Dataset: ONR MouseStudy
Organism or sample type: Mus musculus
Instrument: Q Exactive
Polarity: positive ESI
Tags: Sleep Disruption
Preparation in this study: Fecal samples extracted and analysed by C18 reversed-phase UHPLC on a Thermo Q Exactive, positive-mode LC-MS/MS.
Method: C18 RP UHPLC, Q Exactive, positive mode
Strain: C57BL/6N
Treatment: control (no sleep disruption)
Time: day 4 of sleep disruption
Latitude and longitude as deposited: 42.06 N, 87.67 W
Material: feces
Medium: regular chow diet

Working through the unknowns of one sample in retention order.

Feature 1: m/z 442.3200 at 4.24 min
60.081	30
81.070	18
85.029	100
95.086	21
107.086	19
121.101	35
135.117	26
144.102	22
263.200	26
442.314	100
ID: Tentatively the lipid CAR 17:2;O2 (C24H43NO6, [M+H]+).
Peak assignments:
442.314 precursor
263.200 C17H27O2+ (loss of C7H17NO4)
144.102 C7H14NO2+
135.117 C10H15+
107.086 C8H11+
95.086 C7H11+
85.029 C4H5O2+
81.070 C6H9+
60.081 C3H10N+

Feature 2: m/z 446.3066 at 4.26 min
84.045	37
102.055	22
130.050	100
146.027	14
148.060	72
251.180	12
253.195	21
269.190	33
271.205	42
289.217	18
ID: By mass alone: 130.050 C5H8NO3+, 102.055 C4H8NO2+, 84.045 C4H6NO+. Possible markers: 84.045 (glutamate or glutamine fragment). No confident formula. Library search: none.

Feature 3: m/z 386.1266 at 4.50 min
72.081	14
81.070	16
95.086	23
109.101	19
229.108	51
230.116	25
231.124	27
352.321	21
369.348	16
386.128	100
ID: Ion formula probably C18H20N5O3S+.
Peak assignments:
386.128 precursor
231.124 C12H15N4O+ (loss of C6H5NO2S)
229.108 C12H13N4O+ (loss of C6H7NO2S)
109.101 C8H13+
95.086 C7H11+
81.070 C6H9+
72.081 C4H10N+

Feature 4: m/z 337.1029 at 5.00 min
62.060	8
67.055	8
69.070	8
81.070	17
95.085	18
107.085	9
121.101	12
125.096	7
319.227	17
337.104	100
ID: Ion formula probably C18H18NaO5+. The call may need more than this one scan.
Peak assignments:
337.104 precursor
125.096 C8H13O+
107.085 C8H11+
95.085 C7H11+
81.070 C6H9+
69.070 C5H9+
67.055 C5H7+

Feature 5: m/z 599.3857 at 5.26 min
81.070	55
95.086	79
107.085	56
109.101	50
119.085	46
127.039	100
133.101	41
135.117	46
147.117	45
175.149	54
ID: By mass alone: 147.117 C11H15+, 135.117 C10H15+, 133.101 C10H13+, 119.085 C9H11+, 109.101 C8H13+, 107.085 C8H11+, 95.086 C7H11+, 81.070 C6H9+. Formula candidates: C36H56O5P+ (100% of fragment height). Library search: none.

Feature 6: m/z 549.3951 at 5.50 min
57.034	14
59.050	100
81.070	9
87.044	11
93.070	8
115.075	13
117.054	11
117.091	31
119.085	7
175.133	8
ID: By mass alone: 119.085 C9H11+, 117.054 C5H9O3+, 93.070 C7H9+, 87.044 C4H7O2+, 81.070 C6H9+, 59.050 C3H7O+, 57.034 C3H5O+. Formula candidates: C36H53O4+ (90% of fragment height). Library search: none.

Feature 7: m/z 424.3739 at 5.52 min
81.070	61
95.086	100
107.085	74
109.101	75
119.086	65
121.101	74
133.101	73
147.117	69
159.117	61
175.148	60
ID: By mass alone: 159.117 C12H15+, 147.117 C11H15+, 133.101 C10H13+, 119.086 C9H11+, 109.101 C8H13+, 107.085 C8H11+, 95.086 C7H11+, 81.070 C6H9+. No confident formula. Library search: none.

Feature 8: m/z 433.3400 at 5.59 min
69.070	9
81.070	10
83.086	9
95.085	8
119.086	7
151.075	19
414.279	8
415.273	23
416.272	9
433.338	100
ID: By mass alone: 119.086 C9H11+, 95.085 C7H11+, 83.086 C6H11+, 81.070 C6H9+, 69.070 C5H9+. No confident formula. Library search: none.

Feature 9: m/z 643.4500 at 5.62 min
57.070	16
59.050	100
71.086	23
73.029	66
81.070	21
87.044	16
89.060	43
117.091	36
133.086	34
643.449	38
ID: By mass alone: 89.060 C4H9O2+, 87.044 C4H7O2+, 81.070 C6H9+, 73.029 C3H5O2+, 71.086 C5H11+, 59.050 C3H7O+, 57.070 C4H9+. Possible markers: 89.060 (polyethylene glycol unit). No confident formula. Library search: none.

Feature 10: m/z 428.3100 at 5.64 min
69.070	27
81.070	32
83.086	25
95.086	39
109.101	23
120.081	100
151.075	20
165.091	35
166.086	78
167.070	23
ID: By mass alone: 120.081 C8H10N+, 109.101 C8H13+, 95.086 C7H11+, 83.086 C6H11+, 81.070 C6H9+, 69.070 C5H9+. Possible markers: 120.081 (phenylalanine immonium). Formula candidates: C22H42N3O5+ (96% of fragment height). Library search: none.

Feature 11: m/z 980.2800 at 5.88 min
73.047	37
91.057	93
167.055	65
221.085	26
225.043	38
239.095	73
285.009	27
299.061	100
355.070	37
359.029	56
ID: Reads as siloxane background ion.

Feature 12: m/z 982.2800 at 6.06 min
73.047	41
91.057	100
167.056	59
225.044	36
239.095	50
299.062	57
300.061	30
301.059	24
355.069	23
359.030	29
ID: Reads as siloxane background ion.

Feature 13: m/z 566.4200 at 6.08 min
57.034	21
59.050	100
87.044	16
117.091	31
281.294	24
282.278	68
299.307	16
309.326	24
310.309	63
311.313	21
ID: By mass alone: 87.044 C4H7O2+, 59.050 C3H7O+, 57.034 C3H5O+. No confident formula. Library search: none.

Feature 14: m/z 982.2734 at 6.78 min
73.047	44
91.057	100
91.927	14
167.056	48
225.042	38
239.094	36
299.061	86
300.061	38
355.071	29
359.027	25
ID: Reads as siloxane background ion.

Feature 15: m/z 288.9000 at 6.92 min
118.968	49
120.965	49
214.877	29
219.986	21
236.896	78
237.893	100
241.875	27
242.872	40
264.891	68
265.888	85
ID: Reads as inorganic or metal-containing ion.

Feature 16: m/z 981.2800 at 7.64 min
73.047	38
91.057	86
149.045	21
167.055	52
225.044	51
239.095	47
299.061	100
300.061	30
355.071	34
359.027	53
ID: Reads as siloxane background ion.
